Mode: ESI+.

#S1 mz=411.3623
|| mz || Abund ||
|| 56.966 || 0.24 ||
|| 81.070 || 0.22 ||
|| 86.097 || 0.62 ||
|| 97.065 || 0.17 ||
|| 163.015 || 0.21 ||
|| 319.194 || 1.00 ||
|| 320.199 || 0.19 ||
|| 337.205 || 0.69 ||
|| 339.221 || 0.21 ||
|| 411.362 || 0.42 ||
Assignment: Small ions: 97.065 C6H9O+, 86.097 C5H12N+, 81.070 C6H9+. Formula: undetermined. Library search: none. The spectrum may be mixed. Observed at 10.3 min. Energy setting: 40.

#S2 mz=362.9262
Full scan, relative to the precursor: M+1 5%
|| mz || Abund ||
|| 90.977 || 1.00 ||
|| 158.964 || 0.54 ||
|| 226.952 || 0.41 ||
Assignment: Likely inorganic or metal-containing ion. Estimated probability 0.80. Observed at 10.3 min. Energy setting: 40.

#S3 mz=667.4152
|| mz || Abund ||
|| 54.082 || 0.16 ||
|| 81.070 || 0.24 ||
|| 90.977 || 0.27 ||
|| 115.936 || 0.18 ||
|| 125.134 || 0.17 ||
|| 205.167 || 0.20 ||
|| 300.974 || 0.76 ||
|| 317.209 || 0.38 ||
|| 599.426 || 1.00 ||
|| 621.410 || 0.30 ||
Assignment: Losses from the precursor: CH2O2 to 621.410. Small ions: 81.070 C6H9+. Formula: undetermined. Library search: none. The spectrum may be mixed. Observed at 10.3 min. Energy setting: 40.

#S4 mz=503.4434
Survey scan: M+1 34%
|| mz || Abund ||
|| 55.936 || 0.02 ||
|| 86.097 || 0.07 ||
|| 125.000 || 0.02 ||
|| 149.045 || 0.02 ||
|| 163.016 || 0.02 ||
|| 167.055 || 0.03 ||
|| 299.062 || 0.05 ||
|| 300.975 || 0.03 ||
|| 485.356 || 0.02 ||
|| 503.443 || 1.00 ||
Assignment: Small ions: 86.097 C5H12N+. Formula: undetermined. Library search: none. Observed at 10.3 min. Energy setting: 40.

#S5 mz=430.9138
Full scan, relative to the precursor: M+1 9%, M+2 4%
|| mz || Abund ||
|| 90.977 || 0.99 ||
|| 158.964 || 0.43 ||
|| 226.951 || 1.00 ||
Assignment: Likely inorganic or metal-containing ion. Estimated probability 0.80. Observed at 10.3 min. Energy setting: 40.

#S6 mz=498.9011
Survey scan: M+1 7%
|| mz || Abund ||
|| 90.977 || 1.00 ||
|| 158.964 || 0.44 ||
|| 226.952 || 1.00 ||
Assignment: Likely salt cluster ion: C7H3O10F6Na6+. Estimated probability 0.96. Observed at 10.3 min. Energy setting: 40.

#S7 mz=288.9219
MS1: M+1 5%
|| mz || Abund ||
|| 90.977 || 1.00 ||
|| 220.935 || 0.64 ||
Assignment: Likely inorganic or metal-containing ion. Estimated probability 0.80. Observed at 10.3 min. Energy setting: 40.

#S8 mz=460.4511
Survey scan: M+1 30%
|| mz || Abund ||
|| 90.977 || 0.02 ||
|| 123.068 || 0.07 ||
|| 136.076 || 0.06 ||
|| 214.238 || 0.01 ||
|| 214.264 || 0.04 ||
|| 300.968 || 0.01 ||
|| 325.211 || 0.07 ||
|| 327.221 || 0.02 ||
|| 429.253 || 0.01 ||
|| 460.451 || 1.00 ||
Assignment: Ion formula probably C31H58NO+. Observed at 10.3 min. Energy setting: 40.

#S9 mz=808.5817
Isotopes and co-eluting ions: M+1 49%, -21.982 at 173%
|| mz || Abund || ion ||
|| 67.055 || 0.13 || C5H7+ ||
|| 69.071 || 0.18 || C5H9+ ||
|| 81.070 || 0.15 || C6H9+ ||
|| 83.086 || 0.13 || C6H11+ ||
|| 86.097 || 0.60 || C5H12N+ ||
|| 95.086 || 0.15 || C7H11+ ||
|| 146.982 || 1.00 || C2H5NaO4P+ ||
|| 625.516 || 0.47 ||  ||
|| 749.509 || 0.55 || C41H75NaO8P+ (C3H9N lost) ||
|| 808.582 || 0.64 || C44H84NNaO8P+ precursor ||
Assignment: Ion formula probably C44H84NNaO8P+. Likely class: Glycerophospholipids. Estimated probability 0.77. Observed at 10.3 min. Energy setting: 40.

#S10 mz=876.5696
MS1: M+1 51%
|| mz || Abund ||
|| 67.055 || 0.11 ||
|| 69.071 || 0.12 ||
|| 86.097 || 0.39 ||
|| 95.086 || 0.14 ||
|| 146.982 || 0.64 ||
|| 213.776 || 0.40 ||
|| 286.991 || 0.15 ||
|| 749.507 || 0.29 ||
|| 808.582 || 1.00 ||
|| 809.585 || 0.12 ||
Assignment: Small ions: 95.086 C7H11+, 86.097 C5H12N+, 69.071 C5H9+, 67.055 C5H7+. Formula: undetermined. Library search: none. Observed at 10.3 min. Energy setting: 40.

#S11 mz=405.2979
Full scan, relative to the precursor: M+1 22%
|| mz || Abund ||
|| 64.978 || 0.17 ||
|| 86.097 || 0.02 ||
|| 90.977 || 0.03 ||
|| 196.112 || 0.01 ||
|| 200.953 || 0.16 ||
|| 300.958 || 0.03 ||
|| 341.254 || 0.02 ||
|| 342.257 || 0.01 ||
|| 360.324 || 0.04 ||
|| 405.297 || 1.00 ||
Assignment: Small ions: 86.097 C5H12N+. Formula: undetermined. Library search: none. Observed at 10.3 min. Energy setting: 40.

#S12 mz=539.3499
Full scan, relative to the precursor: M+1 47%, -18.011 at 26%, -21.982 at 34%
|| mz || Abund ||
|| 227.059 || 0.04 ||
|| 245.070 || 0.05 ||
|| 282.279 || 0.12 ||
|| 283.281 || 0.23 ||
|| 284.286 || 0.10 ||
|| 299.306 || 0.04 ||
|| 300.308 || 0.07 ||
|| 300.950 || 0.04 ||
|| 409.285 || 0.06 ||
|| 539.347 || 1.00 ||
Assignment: Formula: undetermined. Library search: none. Observed at 10.3 min. Energy setting: 40.

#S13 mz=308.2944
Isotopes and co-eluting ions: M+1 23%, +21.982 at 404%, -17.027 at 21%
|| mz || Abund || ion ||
|| 55.055 || 0.24 || C4H7+ ||
|| 69.071 || 0.34 || C5H9+ ||
|| 81.070 || 0.35 || C6H9+ ||
|| 83.086 || 0.28 || C6H11+ ||
|| 95.086 || 0.38 || C7H11+ ||
|| 97.102 || 0.20 || C7H13+ ||
|| 109.101 || 0.23 || C8H13+ ||
|| 273.258 || 0.26 || C20H33+ (H2O + NH3 lost) ||
|| 291.268 || 0.53 || C20H35O+ (NH3 lost) ||
|| 308.295 || 1.00 || C20H38NO+ precursor ||
Assignment: Likely formula C20H37NO ([M+H]+, ion C20H38NO+). Estimated probability 0.87. Observed at 10.3 min. Energy setting: 40.

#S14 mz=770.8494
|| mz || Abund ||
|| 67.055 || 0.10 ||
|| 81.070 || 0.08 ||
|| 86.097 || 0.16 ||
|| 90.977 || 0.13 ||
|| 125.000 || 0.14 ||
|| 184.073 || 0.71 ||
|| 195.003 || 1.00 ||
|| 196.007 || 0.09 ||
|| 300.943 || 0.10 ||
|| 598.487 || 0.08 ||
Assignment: Small ions: 86.097 C5H12N+, 81.070 C6H9+, 67.055 C5H7+. Formula: undetermined. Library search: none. The spectrum may be mixed. Observed at 10.3 min. Energy setting: 40.

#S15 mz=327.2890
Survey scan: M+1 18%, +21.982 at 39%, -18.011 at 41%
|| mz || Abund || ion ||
|| 56.965 || 0.09 ||  ||
|| 57.034 || 0.10 || C3H5O+ ||
|| 57.071 || 0.30 || C4H9+ ||
|| 71.086 || 0.19 || C5H11+ ||
|| 85.101 || 0.12 || C6H13+ ||
|| 95.086 || 0.11 || C7H11+ ||
|| 214.053 || 0.20 ||  ||
|| 295.196 || 0.07 ||  ||
|| 313.204 || 0.33 ||  ||
|| 327.290 || 1.00 || C20H39O3+ precursor ||
Assignment: Composition C20H39O3+; not identified further. Likely class: Glycerolipids. Estimated probability 1.00. Observed at 10.3 min. Energy setting: 40.

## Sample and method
Species: Triticum aestivum
Acquired on: Thermo Q Exactive HF-X Orbitrap
Material: grain
Strain: Zhengmai 7698
Extract: 80% methanol
Method: positive polarity, C18
Sample: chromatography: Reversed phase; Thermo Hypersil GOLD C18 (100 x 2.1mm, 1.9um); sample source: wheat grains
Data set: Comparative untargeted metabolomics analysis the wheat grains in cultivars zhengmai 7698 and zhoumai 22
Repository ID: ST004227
